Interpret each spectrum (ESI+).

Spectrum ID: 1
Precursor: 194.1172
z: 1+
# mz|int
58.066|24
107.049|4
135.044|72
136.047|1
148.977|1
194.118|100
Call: Tentatively (4-carboxyphenyl)methyl-trimethylazanium, C[N+](C)(C)Cc1ccc(C(=O)O)cc1 (C11H16NO2, [M]+). (p = 0.58). Retention time: 5.2 min.
Annotated peaks: 194.118: C11H16NO2+ precursor; 135.044: C8H7O2+; 107.049: C7H7O+; 58.066: C3H8N+
Chance of each structure for C11H16NO2 [M]+: (4-carboxyphenyl)methyl-trimethylazanium, C[N+](C)(C)Cc1ccc(C(=O)O)cc1 0.58; (3-carboxyphenyl)methyl-trimethylazanium, C[N+](C)(C)Cc1cccc(C(=O)O)c1 0.06; something else 0.36

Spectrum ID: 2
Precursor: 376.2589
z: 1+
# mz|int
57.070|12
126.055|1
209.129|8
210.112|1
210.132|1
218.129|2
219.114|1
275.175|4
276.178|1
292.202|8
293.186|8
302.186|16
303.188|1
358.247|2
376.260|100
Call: Likely CC(C)(C)C(=O)Nc1cc(NC(=O)C(C)(C)C)cc(NC(=O)C(C)(C)C)c1 (C21H33N3O3, [M+H]+). Likely class: Benzene and substituted derivatives. (p = 0.76). Retention time: 5.2 min.
Annotated peaks: 376.260: C21H34N3O3+ precursor; 302.186: C17H24N3O2+; 293.186: C16H25N2O3+; 292.202: C16H26N3O2+ (*Nc1cc(NC(=O)C(C)(C)C)cc(NC(=O)C(C)(C)C)c1); 275.175: C16H23N2O2+ (*c1cc(NC(=O)C(C)(C)C)cc(NC(=O)C(C)(C)C)c1); 219.114: C12H15N2O2+; 218.129: C12H16N3O+; 210.112: C11H16NO3+; 209.129: C11H17N2O2+; 126.055: C6H8NO2+; 57.070: C4H9+ (*C(C)(C)C)
Chance of each structure for C21H33N3O3 [M+H]+: CC(C)(C)C(=O)Nc1cc(NC(=O)C(C)(C)C)cc(NC(=O)C(C)(C)C)c1 0.76; something else 0.24

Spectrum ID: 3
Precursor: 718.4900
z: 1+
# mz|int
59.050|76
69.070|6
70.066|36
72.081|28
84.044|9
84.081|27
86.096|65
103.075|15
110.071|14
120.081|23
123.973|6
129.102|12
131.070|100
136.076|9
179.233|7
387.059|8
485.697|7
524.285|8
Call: Candidate ion formulas, none certain: C41H68NO9+ (82% of fragment height). If right, neutral C41H67NO9, [M+H]+. If C41H68NO9+: fragments: 524.285 C27H42NO9+, 136.076 C8H10NO+, 131.070 C6H11O3+, 120.081 C8H10N+, 103.075 C5H11O2+, 86.096 C5H12N+, 84.081 C5H10N+, 84.044 C4H6NO+, 72.081 C4H10N+, 70.066 C4H8N+, 69.070 C5H9+, 59.050 C3H7O+. Retention time: 5.2 min.

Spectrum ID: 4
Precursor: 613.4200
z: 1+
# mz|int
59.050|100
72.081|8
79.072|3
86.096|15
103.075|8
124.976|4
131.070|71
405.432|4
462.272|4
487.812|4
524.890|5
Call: Fragments with one fitting formula: 131.070 C6H11O3+, 103.075 C5H11O2+, 86.096 C5H12N+, 72.081 C4H10N+, 59.050 C3H7O+. Candidate ion formulas, none certain: C36H57N2O6+ (80% of fragment height). Retention time: 5.2 min.

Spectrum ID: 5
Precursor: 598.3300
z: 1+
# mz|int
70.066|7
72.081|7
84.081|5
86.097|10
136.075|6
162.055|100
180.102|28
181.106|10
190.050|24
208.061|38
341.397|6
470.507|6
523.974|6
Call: Fragments with one fitting formula: 86.097 C5H12N+, 84.081 C5H10N+, 72.081 C4H10N+, 70.066 C4H8N+. Retention time: 5.2 min.

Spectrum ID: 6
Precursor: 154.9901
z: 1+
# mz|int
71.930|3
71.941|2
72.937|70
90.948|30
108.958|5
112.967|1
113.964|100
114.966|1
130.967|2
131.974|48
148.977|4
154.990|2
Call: Likely inorganic or metal-containing ion. (p = 0.80). Retention time: 5.2 min.

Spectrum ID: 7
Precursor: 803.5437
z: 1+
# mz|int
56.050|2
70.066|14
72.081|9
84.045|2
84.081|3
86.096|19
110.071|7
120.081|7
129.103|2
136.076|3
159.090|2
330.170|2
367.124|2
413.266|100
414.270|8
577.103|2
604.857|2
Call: Fragments with one fitting formula: 120.081 C8H10N+, 110.071 C5H8N3+, 86.096 C5H12N+, 72.081 C4H10N+, 70.066 C4H8N+. Possible markers: 86.096 (leucine or isoleucine immonium). Retention time: 5.3 min.

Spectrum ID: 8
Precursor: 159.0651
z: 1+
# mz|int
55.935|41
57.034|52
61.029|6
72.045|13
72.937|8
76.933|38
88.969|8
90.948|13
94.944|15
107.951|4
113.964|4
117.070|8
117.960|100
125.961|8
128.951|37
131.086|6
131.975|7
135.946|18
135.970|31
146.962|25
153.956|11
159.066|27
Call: Ion C7H11O4+, likely [M+H]+ of C7H10O4; structure open. Some main peaks are unassigned, so the spectrum may be mixed. Retention time: 5.3 min.

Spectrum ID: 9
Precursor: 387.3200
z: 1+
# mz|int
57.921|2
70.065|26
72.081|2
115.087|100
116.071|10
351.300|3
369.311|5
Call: Tentatively 3-hydroxyhexadecanoyl ornithine, CCCCCCCCCCCCCC(O)CC(=O)NC(CCCN)C(=O)O or a related isomer (C21H42N2O4, [M+H]+). Likely class: Carboxylic acids and derivatives. (p = 0.56). Retention time: 5.4 min.
Annotated peaks: 369.311: C21H41N2O3+; 116.071: C5H10NO2+; 115.087: C5H11N2O+; 70.065: C4H8N+
Chance of each structure for C21H42N2O4 [M+H]+: 3-hydroxyhexadecanoyl ornithine, CCCCCCCCCCCCCC(O)CC(=O)NC(CCCN)C(=O)O 0.56; something else 0.44

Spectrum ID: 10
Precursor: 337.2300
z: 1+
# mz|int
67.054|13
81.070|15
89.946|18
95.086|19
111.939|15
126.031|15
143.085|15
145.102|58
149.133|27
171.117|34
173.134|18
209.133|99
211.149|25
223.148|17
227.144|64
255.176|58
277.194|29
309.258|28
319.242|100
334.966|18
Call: Fragments with one fitting formula: 149.133 C11H17+, 145.102 C11H13+, 95.086 C7H11+, 81.070 C6H9+, 67.054 C5H7+. Retention time: 5.4 min.

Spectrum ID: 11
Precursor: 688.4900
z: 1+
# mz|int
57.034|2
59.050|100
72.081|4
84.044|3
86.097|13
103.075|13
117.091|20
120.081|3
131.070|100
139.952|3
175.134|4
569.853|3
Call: Candidate ion formulas, none certain: C37H71NO8P+ (92% of fragment height); C39H66N3O7+ (92% of fragment height). If right, neutral C37H70NO8P, [M+H]+. If C37H71NO8P+: main product ions: 131.070 C6H11O3+, 117.091 C6H13O2+, 103.075 C5H11O2+, 86.097 C5H12N+, 59.050 C3H7O+. Retention time: 5.4 min.

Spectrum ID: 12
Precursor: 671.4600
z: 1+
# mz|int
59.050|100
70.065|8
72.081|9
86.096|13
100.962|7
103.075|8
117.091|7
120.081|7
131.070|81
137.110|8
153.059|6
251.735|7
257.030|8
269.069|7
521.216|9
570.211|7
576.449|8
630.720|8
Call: Fragments with one fitting formula: 131.070 C6H11O3+, 120.081 C8H10N+, 117.091 C6H13O2+, 103.075 C5H11O2+, 86.096 C5H12N+, 72.081 C4H10N+, 70.065 C4H8N+, 59.050 C3H7O+. Candidate ion formulas, none certain: C32H68N2O10P+ (70% of fragment height). Retention time: 5.5 min.

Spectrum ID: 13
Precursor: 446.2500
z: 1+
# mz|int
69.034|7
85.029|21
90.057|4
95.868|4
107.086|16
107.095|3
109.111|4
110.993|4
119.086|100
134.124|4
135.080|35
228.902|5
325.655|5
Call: Fragments with one fitting formula: 135.080 C9H11O+, 119.086 C9H11+, 107.086 C8H11+, 85.029 C4H5O2+, 69.034 C4H5O+. Candidate ion formulas, none certain: C20H36N3O8+ (67% of fragment height). Retention time: 5.5 min.

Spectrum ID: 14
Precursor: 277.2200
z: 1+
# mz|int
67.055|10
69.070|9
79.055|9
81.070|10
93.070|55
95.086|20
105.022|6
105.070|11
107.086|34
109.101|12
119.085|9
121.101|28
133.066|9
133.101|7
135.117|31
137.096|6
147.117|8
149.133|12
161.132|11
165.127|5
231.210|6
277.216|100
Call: Fragments with one fitting formula: 69.070 C5H9+, 67.055 C5H7+. Candidate ion formulas, none certain: C15H33O2S+ (89% of fragment height). Retention time: 5.5 min.

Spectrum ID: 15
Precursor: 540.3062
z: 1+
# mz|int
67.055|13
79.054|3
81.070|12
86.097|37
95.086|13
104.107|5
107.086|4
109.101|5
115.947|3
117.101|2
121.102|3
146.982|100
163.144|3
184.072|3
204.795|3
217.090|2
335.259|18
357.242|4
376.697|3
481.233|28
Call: A weak lead: LPC 18:3, C26H48NO7P, [M+Na]+. (p = 0.64). Retention time: 5.5 min.
Annotated peaks: 481.233: C23H39NaO7P+; 335.259: C21H35O3+; 146.982: C2H5NaO4P+; 109.101: C8H13+; 104.107: C5H14NO+; 95.086: C7H11+; 86.097: C5H12N+; 81.070: C6H9+; 67.055: C5H7+

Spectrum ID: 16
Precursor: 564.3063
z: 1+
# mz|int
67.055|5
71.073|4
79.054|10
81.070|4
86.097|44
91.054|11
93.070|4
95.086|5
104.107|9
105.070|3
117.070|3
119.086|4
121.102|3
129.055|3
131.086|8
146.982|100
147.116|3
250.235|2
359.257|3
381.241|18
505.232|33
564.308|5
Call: Likely the lipid LPC 20:5 (C28H48NO7P, [M+Na]+). (p = 0.81). Retention time: 5.6 min.
Annotated peaks: 564.308: C28H48NNaO7P+ precursor; 505.232: C25H39NaO7P+; 146.982: C2H5NaO4P+; 131.086: C10H11+; 104.107: C5H14NO+; 95.086: C7H11+; 93.070: C7H9+; 91.054: C7H7+; 86.097: C5H12N+; 79.054: C6H7+; 67.055: C5H7+

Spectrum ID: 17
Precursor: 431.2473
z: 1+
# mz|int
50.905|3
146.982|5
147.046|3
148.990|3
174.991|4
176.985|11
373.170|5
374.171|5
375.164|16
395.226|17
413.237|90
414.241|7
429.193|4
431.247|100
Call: Tentative composition C28H32FN2O+. This scan alone may not settle the call. (p = 0.86). Retention time: 5.7 min.
Annotated peaks: 431.247: C28H32FN2O+ precursor; 413.237: C28H30FN2+; 395.226: C28H29NO+•; 373.170: C24H22FN2O+

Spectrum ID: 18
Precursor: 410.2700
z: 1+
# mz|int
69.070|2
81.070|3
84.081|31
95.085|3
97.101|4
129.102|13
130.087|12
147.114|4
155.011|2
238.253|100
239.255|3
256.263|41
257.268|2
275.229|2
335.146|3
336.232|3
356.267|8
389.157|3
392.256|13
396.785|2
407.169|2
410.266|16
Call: Candidate ion formulas, none certain: C26H36NO3+ (60% of fragment height). If C26H36NO3+: fragment formulas: 130.087 C6H12NO2+, 84.081 C5H10N+. Retention time: 5.7 min.

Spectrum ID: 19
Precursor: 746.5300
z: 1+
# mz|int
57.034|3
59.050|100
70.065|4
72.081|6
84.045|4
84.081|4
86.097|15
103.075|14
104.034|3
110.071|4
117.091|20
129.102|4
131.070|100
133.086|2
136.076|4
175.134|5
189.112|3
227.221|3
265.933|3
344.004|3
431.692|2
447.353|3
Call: Tentative composition C36H76NO14+. (p = 0.78). Retention time: 5.7 min.
Annotated peaks: 175.134: C9H19O3+; 131.070: C6H11O3+; 117.091: C6H13O2+; 103.075: C5H11O2+; 59.050: C3H7O+

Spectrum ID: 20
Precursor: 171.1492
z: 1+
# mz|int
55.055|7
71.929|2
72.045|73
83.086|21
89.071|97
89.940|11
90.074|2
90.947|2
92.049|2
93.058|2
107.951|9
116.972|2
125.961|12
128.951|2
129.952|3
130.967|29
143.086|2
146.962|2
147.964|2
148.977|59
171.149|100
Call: Tentatively 3-Cyclohexyl-1,1-dimethylurea, CN(C)C(=O)NC1CCCCC1 or a related isomer (C9H18N2O, [M+H]+). (p = 0.65). Retention time: 5.7 min.
Annotated peaks: 171.149: C9H19N2O+ precursor; 89.071: C3H9N2O+; 83.086: C6H11+; 72.045: C3H6NO+; 55.055: C4H7+
Chance of each structure for C9H18N2O [M+H]+: 3-Cyclohexyl-1,1-dimethylurea, CN(C)C(=O)NC1CCCCC1 0.35; something else 0.65

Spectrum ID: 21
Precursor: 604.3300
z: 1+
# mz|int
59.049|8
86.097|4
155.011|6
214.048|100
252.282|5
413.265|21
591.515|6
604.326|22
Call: Fragments with one fitting formula: 59.049 C3H7O+. Candidate ion formulas, none certain: C27H51NNaO12+ (91% of fragment height). Retention time: 5.8 min.

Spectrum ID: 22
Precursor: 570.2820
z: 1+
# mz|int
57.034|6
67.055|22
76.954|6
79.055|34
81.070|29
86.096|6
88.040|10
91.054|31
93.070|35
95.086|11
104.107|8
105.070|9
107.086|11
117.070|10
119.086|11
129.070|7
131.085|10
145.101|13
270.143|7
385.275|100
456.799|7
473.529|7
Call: Likely the lipid LPS 22:6 (C28H44NO9P, [M+H]+). (p = 0.85). Retention time: 5.8 min.
Annotated peaks: 385.275: C25H37O3+; 145.101: C11H13+; 131.085: C10H11+; 129.070: C10H9+; 119.086: C9H11+; 117.070: C9H9+; 107.086: C8H11+; 105.070: C8H9+; 104.107: C5H14NO+; 95.086: C7H11+; 93.070: C7H9+; 91.054: C7H7+; 88.040: C3H6NO2+; 86.096: C5H12N+; 81.070: C6H9+; 79.055: C6H7+; 67.055: C5H7+; 57.034: C3H5O+

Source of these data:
Organism: Mus musculus
Mass spectrometer: Q Exactive
Study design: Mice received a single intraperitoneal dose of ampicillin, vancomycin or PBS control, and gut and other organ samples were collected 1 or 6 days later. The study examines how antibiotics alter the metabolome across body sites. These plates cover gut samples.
Extract: methanol-water (1:1)
Method: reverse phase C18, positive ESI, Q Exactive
Data set: ABX 3D Mouse Plates 1-16
